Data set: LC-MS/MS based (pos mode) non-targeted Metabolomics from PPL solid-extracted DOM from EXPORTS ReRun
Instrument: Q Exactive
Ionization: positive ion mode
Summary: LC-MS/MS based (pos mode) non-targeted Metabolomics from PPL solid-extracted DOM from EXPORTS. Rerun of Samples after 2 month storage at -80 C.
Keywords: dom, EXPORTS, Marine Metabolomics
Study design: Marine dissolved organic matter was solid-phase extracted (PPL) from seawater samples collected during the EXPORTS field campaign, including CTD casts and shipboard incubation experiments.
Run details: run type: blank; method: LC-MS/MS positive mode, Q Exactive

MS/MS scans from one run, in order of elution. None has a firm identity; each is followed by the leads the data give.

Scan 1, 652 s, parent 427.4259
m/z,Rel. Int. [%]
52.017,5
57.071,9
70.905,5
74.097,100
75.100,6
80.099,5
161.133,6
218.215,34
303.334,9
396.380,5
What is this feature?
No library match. Formula: undetermined. Fragments with one fitting formula: 161.133 C12H17+, 74.097 C4H12N+.

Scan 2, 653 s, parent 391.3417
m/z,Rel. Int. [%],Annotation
71.086,5,C5H11+
74.097,6,
89.060,100,
107.070,7,C4H11O3+
133.086,32,
151.097,5,C6H15O4+
177.113,5,
195.123,23,C8H19O5+
224.285,10,
Identity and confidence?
[M+H]+ of C22H46O5; probably 2-[2-[2-(2-tetradecoxyethoxy)ethoxy]ethoxy]ethanol, CCCCCCCCCCCCCCOCCOCCOCCOCCO or a near isomer.
Ranked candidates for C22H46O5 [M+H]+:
2-[2-[2-(2-tetradecoxyethoxy)ethoxy]ethoxy]ethanol, CCCCCCCCCCCCCCOCCOCCOCCOCCO: 0.72
other: 0.28

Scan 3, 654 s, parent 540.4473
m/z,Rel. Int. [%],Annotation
57.071,4,C4H9+
74.097,15,
89.060,100,
133.086,54,
177.112,9,
217.072,23,
303.326,4,
327.201,6,
Best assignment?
[M+NH4]+ of C28H58O8; a weak lead is CCCCCCCCCCCCCCOCCOCCOCCOCCOCCOCCOCCO or something close to it. Class: Organooxygen compounds.
Ranked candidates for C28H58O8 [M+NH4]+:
CCCCCCCCCCCCCCOCCOCCOCCOCCOCCOCCOCCO: 0.58
other: 0.42

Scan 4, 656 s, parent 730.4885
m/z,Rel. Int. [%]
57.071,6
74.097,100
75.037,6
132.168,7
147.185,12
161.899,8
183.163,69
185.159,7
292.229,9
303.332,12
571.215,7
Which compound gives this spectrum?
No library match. Candidate ion formulas, none certain: C42H68NO9+ 0.33. Fragments with one fitting formula: 74.097 C4H12N+.

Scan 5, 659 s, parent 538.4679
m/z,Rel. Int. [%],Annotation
57.071,8,C4H9+
74.097,100,
282.277,22,
283.282,25,
303.342,6,
Identity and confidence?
Tentative composition C29H64NO7+. A better scan would help confirm this.

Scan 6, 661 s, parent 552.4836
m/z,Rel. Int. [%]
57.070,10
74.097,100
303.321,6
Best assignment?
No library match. Formula: undetermined. Fragments with one fitting formula: 74.097 C4H12N+, 57.070 C4H9+.

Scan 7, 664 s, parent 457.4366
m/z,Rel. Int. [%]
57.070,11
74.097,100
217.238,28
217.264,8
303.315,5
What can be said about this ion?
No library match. Candidate ion formulas, none certain: C27H57N2O3+ 0.42. Fragments with one fitting formula: 74.097 C4H12N+, 57.070 C4H9+.

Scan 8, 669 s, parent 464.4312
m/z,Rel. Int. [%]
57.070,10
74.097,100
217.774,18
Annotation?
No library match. Formula: undetermined. Fragments with one fitting formula: 74.097 C4H12N+, 57.070 C4H9+.

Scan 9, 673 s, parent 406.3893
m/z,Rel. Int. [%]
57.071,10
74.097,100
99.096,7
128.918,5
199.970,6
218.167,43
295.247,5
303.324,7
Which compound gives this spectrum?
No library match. Formula: undetermined. Fragments with one fitting formula: 74.097 C4H12N+, 57.071 C4H9+.

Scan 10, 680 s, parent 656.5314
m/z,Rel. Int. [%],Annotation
57.071,25,C4H9+
71.086,27,C5H11+
73.065,10,C4H9O+
74.097,17,
83.086,6,C6H11+
85.102,16,C6H13+
89.060,100,
133.086,41,
157.992,4,
177.112,6,
224.278,10,
542.414,5,
Identity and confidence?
[M+NH4]+ of C34H70O10; a weak lead is CCCCCCCCCCCCCCCCOCCOCCOCCOCCOCCOCCOCCOCCOCCO or something close to it. Class: Organooxygen compounds.
Ranked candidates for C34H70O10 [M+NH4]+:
CCCCCCCCCCCCCCCCOCCOCCOCCOCCOCCOCCOCCOCCOCCO: 0.70
other: 0.30

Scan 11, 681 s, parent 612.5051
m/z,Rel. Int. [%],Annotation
57.071,29,C4H9+
71.086,25,C5H11+
73.065,8,C4H9O+
74.097,14,
83.085,5,C6H11+
85.102,21,C6H13+
87.044,5,C4H7O2+
89.060,100,
97.101,8,C7H13+
133.086,35,
177.111,8,
216.940,26,
216.967,11,
303.324,8,
303.361,5,
Best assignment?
[M+NH4]+ of C32H66O9; a weak lead is CCCCCCCCCCCCOCCOCCOCCOCCOCCOCCOCCOCCOCCCC or something close to it.
Ranked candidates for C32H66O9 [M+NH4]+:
CCCCCCCCCCCCOCCOCCOCCOCCOCCOCCOCCOCCOCCCC: 0.62
CCCCCCCCCCCCCCCCOCCOCCOCCOCCOCCOCCOCCOCCO: 0.04
other: 0.34

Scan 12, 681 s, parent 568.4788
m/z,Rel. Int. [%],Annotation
57.071,36,C4H9+
71.086,26,C5H11+
73.065,5,C4H9O+
74.097,17,
83.086,5,C6H11+
85.102,21,C6H13+
89.060,100,
97.102,5,C7H13+
99.117,5,C7H15+
133.086,35,
177.112,8,
217.130,28,
303.326,6,
What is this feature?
[M+NH4]+ of C30H62O8; a weak lead is CCCCCCCCCCCCCCCCOCCOCCOCCOCCOCCOCCOCCO or something close to it. Class: Organooxygen compounds.
Ranked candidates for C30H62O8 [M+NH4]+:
CCCCCCCCCCCCCCCCOCCOCCOCCOCCOCCOCCOCCO: 0.64
other: 0.36

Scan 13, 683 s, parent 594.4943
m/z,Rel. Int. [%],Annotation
55.055,10,C4H7+
57.071,13,C4H9+
67.055,5,C5H7+
69.070,22,C5H9+
71.086,7,C5H11+
73.065,4,C4H9O+
74.097,4,
81.070,7,C6H9+
83.086,21,C6H11+
85.102,5,C6H13+
89.060,100,
95.086,11,C7H11+
97.102,24,C7H13+
111.117,10,C8H15+
117.091,5,C6H13O2+
133.086,43,
177.112,11,
Best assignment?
[M+NH4]+ of C32H64O8; a weak lead is CCCCCCCCC=CCCCCCCCCOCCOCCOCCOCCOCCOCCOCCO or something close to it.
Ranked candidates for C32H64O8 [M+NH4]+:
CCCCCCCCC=CCCCCCCCCOCCOCCOCCOCCOCCOCCOCCO: 0.61
other: 0.39

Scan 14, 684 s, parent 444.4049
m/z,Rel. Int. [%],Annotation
57.071,11,C4H9+
74.097,100,C4H12N+
217.215,7,
217.241,20,
303.330,5,
What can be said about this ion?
Tentative composition C26H54NO4+. This ion alone may not settle the call.

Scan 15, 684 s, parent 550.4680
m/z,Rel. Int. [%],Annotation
55.055,11,C4H7+
57.071,14,C4H9+
67.055,5,C5H7+
69.071,26,C5H9+
71.086,4,C5H11+
74.097,7,
81.070,9,C6H9+
83.086,20,C6H11+
85.101,5,C6H13+
89.060,100,
95.086,8,C7H11+
97.102,22,C7H13+
109.101,6,C8H13+
111.117,12,C8H15+
133.086,35,
177.112,9,
217.185,18,
303.335,5,
What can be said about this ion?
[M+NH4]+ of C30H60O7; a weak lead is CCCCCCCCC=CCCCCCCCCOCCOCCOCCOCCOCCOCCO or something close to it. Class: Organooxygen compounds.
Ranked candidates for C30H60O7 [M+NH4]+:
CCCCCCCCC=CCCCCCCCCOCCOCCOCCOCCOCCOCCO: 0.63
other: 0.37

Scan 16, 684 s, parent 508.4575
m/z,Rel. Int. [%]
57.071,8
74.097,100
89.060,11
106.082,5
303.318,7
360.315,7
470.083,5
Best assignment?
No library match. Formula: undetermined. Fragments with one fitting formula: 89.060 C4H9O2+, 74.097 C4H12N+.

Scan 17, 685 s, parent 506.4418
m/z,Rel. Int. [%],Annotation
55.055,10,C4H7+
57.071,14,C4H9+
67.055,5,C5H7+
69.071,21,C5H9+
71.086,5,C5H11+
74.097,10,
81.070,8,C6H9+
83.086,19,C6H11+
89.060,100,
95.086,5,C7H11+
97.102,19,C7H13+
109.101,5,C8H13+
111.117,12,C8H15+
133.086,37,
177.112,6,
Best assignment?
[M+NH4]+ of C28H56O6; a weak lead is CCCCCCCCC=CCCCCCCCCOCCOCCOCCOCCOCCO or something close to it. Class: Organooxygen compounds.
Ranked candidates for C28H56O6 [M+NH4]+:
CCCCCCCCC=CCCCCCCCCOCCOCCOCCOCCOCCO: 0.60
other: 0.40

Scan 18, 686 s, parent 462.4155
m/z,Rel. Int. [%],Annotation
55.055,10,C4H7+
57.071,15,C4H9+
69.071,23,C5H9+
71.086,11,C5H11+
74.097,8,
83.086,19,C6H11+
89.060,100,
95.086,6,C7H11+
97.102,16,C7H13+
107.071,6,C4H11O3+
109.102,5,C8H13+
111.117,10,C8H15+
133.086,31,
177.111,10,
195.123,20,C8H19O5+
218.142,10,
218.167,32,C15H22O+•
303.337,8,
Identity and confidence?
[M+NH4]+ of C26H52O5; a weak lead is 2-[2-[2-(2-octadec-9-enoxyethoxy)ethoxy]ethoxy]ethanol, CCCCCCCCC=CCCCCCCCCOCCOCCOCCOCCO or something close to it.
Ranked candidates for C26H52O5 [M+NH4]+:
2-[2-[2-(2-octadec-9-enoxyethoxy)ethoxy]ethoxy]ethanol, CCCCCCCCC=CCCCCCCCCOCCOCCOCCOCCO: 0.61
other: 0.39

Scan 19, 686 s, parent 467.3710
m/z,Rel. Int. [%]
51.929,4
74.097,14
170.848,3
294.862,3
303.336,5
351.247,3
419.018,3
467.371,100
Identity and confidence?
Ion formula C26H52NaO5+; adduct and structure open. This ion alone may not settle the call.

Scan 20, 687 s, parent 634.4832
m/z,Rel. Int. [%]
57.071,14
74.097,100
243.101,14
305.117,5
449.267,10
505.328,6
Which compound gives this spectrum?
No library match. Formula: undetermined. Fragments with one fitting formula: 74.097 C4H12N+, 57.071 C4H9+.

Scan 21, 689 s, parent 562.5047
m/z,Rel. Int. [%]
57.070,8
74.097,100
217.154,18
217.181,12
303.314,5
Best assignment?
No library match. Candidate ion formulas, none certain: C32H68NO6+ 0.67. Assuming C32H68NO6+: fragment formulas: 217.181 C12H25O3+, 57.070 C4H9+.

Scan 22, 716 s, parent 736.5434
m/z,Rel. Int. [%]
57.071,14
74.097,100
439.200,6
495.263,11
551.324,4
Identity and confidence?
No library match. Formula: undetermined. Fragments with one fitting formula: 74.097 C4H12N+, 57.071 C4H9+.

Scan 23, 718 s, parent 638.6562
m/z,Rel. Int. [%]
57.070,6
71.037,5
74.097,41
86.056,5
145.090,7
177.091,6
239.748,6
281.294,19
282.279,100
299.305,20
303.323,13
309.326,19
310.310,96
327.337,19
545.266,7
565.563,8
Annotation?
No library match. Formula: undetermined. Fragments with one fitting formula: 74.097 C4H12N+, 57.070 C4H9+.

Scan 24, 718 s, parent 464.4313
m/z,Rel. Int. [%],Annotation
57.071,8,C4H9+
74.097,100,
89.060,18,
182.056,5,
203.830,5,
216.966,9,
216.992,51,
246.931,5,
303.325,11,
Best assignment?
Ion formula C26H58NO5+; adduct and structure open. Class: Organooxygen compounds. A better scan would help confirm this.

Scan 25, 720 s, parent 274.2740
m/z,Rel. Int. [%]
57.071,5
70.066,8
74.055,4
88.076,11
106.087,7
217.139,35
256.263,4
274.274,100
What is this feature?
Ion formula C16H36NO2+; adduct and structure open.
